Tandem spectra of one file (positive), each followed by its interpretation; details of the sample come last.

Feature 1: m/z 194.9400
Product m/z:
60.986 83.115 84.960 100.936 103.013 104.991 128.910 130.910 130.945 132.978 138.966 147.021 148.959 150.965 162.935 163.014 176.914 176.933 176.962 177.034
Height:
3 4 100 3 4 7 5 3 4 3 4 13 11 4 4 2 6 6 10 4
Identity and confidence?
Likely inorganic or metal-containing ion. Estimated probability 0.80. Elutes at 18.9 min.

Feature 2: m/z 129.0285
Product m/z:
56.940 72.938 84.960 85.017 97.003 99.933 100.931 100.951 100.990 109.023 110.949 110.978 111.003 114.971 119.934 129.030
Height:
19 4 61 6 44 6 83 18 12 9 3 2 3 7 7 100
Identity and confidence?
Likely inorganic or metal-containing ion. Estimated probability 0.80. Elutes at 24.0 min.

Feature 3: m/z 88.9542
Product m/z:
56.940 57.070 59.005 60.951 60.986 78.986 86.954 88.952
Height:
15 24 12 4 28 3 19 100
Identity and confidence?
Likely inorganic or metal-containing ion. Estimated probability 0.80. Elutes at 8.9 min.

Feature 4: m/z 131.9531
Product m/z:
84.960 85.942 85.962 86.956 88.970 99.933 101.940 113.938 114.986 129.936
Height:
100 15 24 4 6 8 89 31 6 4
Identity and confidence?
Likely inorganic or metal-containing ion. Estimated probability 0.80. Elutes at 20.5 min.

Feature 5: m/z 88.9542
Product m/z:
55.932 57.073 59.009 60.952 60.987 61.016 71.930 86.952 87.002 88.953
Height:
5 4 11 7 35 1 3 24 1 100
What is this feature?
Likely inorganic or metal-containing ion. Estimated probability 0.80. Elutes at 7.2 min.

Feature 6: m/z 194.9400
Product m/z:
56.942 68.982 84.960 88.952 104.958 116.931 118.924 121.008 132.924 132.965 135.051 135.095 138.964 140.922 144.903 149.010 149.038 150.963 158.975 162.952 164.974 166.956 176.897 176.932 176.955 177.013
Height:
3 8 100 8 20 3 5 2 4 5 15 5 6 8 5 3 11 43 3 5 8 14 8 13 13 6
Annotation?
Likely inorganic or metal-containing ion. A better scan would help confirm this. Estimated probability 0.78. Elutes at 21.1 min.

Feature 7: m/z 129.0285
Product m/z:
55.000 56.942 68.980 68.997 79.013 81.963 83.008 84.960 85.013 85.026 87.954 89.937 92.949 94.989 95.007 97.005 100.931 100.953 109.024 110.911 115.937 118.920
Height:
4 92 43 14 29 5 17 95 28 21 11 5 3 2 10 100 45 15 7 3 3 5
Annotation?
Likely inorganic or metal-containing ion. A better scan would help confirm this. Estimated probability 0.77. Elutes at 21.6 min.

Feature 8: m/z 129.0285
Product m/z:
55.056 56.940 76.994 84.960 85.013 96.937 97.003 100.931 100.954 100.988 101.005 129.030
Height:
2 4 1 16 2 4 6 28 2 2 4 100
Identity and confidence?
Likely inorganic or metal-containing ion. Estimated probability 0.80. Elutes at 7.3 min.

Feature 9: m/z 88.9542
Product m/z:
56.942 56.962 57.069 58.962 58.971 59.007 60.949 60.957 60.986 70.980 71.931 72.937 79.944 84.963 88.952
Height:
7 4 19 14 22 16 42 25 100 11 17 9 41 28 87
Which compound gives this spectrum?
Likely inorganic or metal-containing ion. A better scan would help confirm this. Estimated probability 0.77. Elutes at 5.0 min.

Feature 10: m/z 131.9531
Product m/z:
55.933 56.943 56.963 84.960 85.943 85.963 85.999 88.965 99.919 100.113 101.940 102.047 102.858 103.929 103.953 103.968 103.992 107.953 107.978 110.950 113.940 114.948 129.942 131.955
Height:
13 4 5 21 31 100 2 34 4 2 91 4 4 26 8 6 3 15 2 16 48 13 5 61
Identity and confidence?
Likely inorganic or metal-containing ion. Estimated probability 0.80. Elutes at 19.9 min.

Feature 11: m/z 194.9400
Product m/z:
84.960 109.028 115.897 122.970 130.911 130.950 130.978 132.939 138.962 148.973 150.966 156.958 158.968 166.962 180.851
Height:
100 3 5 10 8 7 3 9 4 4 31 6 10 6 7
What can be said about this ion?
Likely inorganic or metal-containing ion. Estimated probability 0.80. Elutes at 22.2 min.

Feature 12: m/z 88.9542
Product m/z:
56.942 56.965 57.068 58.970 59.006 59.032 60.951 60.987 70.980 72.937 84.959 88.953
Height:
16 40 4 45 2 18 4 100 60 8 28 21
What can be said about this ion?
Likely inorganic or metal-containing ion. Estimated probability 0.80. Elutes at 0.2 min.

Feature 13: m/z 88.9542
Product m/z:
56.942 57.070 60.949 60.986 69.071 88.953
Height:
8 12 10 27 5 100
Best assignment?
Likely inorganic or metal-containing ion. A better scan would help confirm this. Estimated probability 0.58. Elutes at 8.2 min.

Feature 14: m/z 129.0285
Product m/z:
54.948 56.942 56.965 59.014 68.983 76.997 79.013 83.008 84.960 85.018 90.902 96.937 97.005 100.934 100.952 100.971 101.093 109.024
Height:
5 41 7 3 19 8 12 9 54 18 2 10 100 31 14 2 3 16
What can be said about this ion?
Likely inorganic or metal-containing ion. A better scan would help confirm this. Estimated probability 0.78. Elutes at 19.0 min.

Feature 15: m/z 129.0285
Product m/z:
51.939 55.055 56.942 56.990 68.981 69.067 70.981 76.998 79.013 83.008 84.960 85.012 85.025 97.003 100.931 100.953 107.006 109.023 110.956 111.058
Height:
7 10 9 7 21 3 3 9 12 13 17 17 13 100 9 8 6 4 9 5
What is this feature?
Likely inorganic or metal-containing ion. A better scan would help confirm this. Estimated probability 0.76. Elutes at 7.9 min.

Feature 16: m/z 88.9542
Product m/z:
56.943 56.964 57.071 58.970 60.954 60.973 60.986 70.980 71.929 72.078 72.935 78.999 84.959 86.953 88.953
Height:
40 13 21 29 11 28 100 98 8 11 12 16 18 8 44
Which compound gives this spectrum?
Likely inorganic or metal-containing ion. Estimated probability 0.80. Elutes at 20.1 min.

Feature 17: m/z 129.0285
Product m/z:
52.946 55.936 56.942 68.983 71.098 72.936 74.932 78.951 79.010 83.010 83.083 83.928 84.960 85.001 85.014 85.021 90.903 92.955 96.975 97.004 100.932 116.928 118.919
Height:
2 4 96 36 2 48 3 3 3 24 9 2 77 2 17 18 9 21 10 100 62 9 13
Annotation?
Likely inorganic or metal-containing ion. A better scan would help confirm this. Estimated probability 0.78. Elutes at 19.7 min.

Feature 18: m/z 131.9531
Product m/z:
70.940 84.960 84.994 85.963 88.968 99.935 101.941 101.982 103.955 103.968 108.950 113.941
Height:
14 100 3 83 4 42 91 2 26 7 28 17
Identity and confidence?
Likely inorganic or metal-containing ion. Estimated probability 0.80. Elutes at 0.4 min.

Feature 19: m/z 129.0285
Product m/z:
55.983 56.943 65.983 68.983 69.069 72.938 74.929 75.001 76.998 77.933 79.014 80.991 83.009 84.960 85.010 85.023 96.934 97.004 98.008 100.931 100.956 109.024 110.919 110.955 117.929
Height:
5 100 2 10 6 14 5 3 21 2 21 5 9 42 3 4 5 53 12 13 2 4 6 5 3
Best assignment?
Likely inorganic or metal-containing ion. A better scan would help confirm this. Estimated probability 0.78. Elutes at 21.0 min.

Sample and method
Species: Mus musculus
Acquired on: 6545 Q-TOF LC/MS
Study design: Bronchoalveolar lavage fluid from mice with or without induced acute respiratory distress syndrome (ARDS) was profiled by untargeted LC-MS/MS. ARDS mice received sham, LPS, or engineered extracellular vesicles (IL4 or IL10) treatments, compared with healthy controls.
Extract: chloroform-methanol-water (1:3:1)
Latitude and longitude as deposited: 40.00 N, 83.02 W
Material: bronchoalveolar lavage fluid
Treatment: ARDS, engineered EVs (IL10)
Health: ARDS
Title: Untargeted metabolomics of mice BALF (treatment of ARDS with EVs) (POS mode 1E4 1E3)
